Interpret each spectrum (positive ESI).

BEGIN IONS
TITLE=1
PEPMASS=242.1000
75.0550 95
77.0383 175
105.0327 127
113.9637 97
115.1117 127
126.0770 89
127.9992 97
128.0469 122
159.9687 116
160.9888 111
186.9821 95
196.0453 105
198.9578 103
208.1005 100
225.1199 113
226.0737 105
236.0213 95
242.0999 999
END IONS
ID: The ion is C9H17NNaO5+. Another ion of the same compound would help confirm this. Elutes at 146 s.

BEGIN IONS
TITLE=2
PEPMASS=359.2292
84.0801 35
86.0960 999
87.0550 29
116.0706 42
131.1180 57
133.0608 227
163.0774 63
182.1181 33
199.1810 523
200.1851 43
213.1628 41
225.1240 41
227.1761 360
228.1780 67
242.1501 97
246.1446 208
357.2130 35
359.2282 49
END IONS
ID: Main product ions: 227.1761 C12H23N2O2+, 199.1810 C11H23N2O+, 86.0960 C5H12N+. Tentatively Ile-Leu-Asn, CCC(C)C(N)C(=O)NC(CC(C)C)C(=O)NC(CC(N)=O)C(=O)O or a related isomer (C16H30N4O5, [M+H]+). Confidence 0.51. Elutes at 156 s.
Candidates for C16H30N4O5 [M+H]+, with the chance of each: 11% Ile-Leu-Asn, CCC(C)C(N)C(=O)NC(CC(C)C)C(=O)NC(CC(N)=O)C(=O)O; 6% Leu-Leu-Asn, CC(C)CC(N)C(=O)NC(CC(C)C)C(=O)NC(CC(N)=O)C(=O)O; 5% Leu-Ile-Asn, CCC(C)C(NC(=O)C(N)CC(C)C)C(=O)NC(CC(N)=O)C(=O)O; 5% Ile-Ile-Asn, CCC(C)C(N)C(=O)NC(C(=O)NC(CC(N)=O)C(=O)O)C(C)CC; 73% none of these

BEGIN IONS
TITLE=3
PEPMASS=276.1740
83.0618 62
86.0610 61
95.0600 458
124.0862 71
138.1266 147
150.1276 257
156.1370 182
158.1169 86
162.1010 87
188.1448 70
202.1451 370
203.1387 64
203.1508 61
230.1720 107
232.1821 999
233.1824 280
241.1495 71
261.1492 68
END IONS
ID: Low-mass fragments fit 150.1276 C10H16N+. Elutes at 182 s.

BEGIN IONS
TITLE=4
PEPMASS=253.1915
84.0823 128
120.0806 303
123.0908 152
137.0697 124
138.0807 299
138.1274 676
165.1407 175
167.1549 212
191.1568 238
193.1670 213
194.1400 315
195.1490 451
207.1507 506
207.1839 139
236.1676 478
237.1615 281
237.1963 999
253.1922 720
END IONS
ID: Ion C14H25N2O2+, likely [M+H]+ of C14H24N2O2; structure open. Elutes at 184 s.

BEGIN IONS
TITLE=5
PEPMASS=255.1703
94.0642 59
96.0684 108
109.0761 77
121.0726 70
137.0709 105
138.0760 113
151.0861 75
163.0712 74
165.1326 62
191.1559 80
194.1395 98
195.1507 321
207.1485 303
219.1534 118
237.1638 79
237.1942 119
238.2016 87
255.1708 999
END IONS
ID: Low-mass fragments fit 151.0861 C8H11N2O+, 137.0709 C7H9N2O+, 109.0761 C6H9N2+. Elutes at 185 s.

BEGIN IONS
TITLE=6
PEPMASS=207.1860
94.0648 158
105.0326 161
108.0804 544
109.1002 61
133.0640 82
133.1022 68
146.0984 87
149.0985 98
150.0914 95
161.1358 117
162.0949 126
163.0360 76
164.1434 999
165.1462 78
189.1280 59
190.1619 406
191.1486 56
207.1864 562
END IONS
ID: Fragments: 164.1434 C11H18N+, 108.0804 C7H10N+. Ion C13H23N2+, likely [M+H]+ of C13H22N2; structure open. Confidence 0.78. Elutes at 191 s.

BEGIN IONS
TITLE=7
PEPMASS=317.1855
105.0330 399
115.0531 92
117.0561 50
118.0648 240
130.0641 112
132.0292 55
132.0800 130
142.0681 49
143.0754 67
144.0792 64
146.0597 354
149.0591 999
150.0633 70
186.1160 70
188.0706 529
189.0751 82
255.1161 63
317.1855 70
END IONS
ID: Ion C18H25N2O3+, likely [M+H]+ of C18H24N2O3; structure open. A better scan would help confirm this. Confidence 0.80. Elutes at 192 s.

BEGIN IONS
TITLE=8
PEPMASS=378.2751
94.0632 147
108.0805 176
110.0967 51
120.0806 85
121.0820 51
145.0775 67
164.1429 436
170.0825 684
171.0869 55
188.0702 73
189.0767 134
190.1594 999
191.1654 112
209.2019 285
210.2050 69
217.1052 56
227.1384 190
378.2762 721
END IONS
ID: Low-mass fragments fit 164.1429 C11H18N+, 120.0806 C8H10N+, 110.0967 C7H12N+, 108.0805 C7H10N+. Elutes at 192 s.

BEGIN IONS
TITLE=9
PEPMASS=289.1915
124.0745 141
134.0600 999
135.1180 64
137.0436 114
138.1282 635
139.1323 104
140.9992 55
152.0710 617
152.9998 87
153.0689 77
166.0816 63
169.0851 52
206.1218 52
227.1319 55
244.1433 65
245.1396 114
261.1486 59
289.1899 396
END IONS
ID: Main product ions: 153.0689 C12H9+, 152.0710 C8H10NO2+, 138.1282 C9H16N+, 134.0600 C8H8NO+. Ion C17H25N2O2+, likely [M+H]+ of C17H24N2O2; structure open. Confidence 0.79. Elutes at 198 s.

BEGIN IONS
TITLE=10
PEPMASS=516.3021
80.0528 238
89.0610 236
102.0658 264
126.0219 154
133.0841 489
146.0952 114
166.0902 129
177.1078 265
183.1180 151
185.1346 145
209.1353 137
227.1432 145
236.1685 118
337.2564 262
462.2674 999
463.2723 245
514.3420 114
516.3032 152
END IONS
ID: Low-mass fragments fit 102.0658 C3H8N3O+. Elutes at 202 s.

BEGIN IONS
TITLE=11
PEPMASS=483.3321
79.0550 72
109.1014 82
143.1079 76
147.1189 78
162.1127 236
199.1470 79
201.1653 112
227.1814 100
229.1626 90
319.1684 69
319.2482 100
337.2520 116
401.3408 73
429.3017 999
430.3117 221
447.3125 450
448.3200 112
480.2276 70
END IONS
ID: Ion formula probably C27H47O7+. Elutes at 225 s.

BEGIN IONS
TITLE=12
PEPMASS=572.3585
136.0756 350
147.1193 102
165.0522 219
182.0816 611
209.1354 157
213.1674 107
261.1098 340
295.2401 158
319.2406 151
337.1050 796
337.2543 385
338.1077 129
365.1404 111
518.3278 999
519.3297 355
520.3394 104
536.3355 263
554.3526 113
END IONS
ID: The ion is C33H50NO7+. Elutes at 227 s.

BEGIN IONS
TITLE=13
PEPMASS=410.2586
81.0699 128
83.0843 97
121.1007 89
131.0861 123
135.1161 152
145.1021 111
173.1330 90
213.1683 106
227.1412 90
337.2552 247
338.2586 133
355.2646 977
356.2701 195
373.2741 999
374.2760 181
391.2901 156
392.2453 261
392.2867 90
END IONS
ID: Low-mass fragments fit 121.1007 C9H13+, 81.0699 C6H9+. Elutes at 260 s.

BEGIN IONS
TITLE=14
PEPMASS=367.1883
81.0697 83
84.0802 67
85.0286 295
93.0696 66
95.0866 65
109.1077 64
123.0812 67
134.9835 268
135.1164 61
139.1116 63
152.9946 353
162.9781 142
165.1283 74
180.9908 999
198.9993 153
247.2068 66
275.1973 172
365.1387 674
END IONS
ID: Ion formula probably C16H32O7P+. A better scan would help confirm this. Elutes at 271 s.

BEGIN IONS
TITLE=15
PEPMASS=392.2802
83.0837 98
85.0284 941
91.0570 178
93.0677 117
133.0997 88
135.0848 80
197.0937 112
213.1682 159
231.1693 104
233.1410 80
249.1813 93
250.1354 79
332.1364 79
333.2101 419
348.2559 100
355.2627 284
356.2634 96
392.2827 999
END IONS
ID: Low-mass fragments fit 85.0284 C4H5O2+. Elutes at 271 s.

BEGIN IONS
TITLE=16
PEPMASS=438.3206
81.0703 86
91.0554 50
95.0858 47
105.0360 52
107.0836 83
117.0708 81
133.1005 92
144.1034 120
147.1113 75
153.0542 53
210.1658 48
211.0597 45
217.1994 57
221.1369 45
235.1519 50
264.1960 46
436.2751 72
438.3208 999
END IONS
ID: Ion formula probably C25H44NO5+. A better scan would help confirm this. Elutes at 272 s.

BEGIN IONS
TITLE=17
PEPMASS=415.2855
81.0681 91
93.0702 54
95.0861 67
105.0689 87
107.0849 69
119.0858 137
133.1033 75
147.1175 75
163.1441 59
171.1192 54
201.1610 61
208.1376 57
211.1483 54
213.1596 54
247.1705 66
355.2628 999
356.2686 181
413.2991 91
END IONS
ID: Mass differences fit C2H4O2 to 355.2628. Low-mass fragments fit 163.1441 C7H19N2O2+, 119.0858 C9H11+, 93.0702 C7H9+. Elutes at 274 s.

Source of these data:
Sample origin: Homo sapiens
Mass spectrometer: maXis
Preparation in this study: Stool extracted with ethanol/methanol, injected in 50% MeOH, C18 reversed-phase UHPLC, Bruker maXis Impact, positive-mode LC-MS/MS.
Recent antibiotic use: <1 month
Extract: ethanol extraction
Material: stool
Dataset: CMI - UVA Fecal Metabolomics 10.11.2018
